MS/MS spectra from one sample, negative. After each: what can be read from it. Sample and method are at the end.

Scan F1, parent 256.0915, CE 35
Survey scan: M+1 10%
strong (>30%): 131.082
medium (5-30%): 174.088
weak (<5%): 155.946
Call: By mass alone: 174.088 C6H12N3O3-, 131.082 C5H11N2O2-. Observed at 524 s.

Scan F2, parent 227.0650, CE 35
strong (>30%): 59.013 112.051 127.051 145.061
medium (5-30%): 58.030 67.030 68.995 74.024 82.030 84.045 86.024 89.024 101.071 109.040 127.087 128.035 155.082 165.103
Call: By mass alone: 155.082 C7H11N2O2-, 145.061 C5H9N2O3-, 128.035 C5H6NO3-, 127.087 C6H11N2O-, 127.051 C5H7N2O2-, 109.040 C5H5N2O-, 101.071 C4H9N2O-, 89.024 C3H5O3-, 86.024 C3H4NO2-, 84.045 C4H6NO-, 82.030 C4H4NO-, 74.024 C2H4NO2-, 67.030 C3H3N2-, 59.013 C2H3O2-, 58.030 C2H4NO-. The spectrum may be mixed. Observed at 525 s.

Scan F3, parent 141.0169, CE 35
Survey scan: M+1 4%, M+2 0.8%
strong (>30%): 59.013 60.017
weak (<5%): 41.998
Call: Tentative composition C4H6NaO4-. Another ion of the same compound would help confirm this. Observed at 524 s.
Assigned peaks: 59.013 C2H3O2-

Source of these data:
Organism or sample type: Homo sapiens
Instrument: Thermo Orbitrap Fusion Lumos Tribrid
Sample: method: HILIC negative; time: day 28 after CAR T infusion; treatment: CD19 CAR T cell therapy; clinical group: leukemia, short-term responder to CD19 CAR T therapy; material: bone marrow serum; outcome: Short term responders
Project: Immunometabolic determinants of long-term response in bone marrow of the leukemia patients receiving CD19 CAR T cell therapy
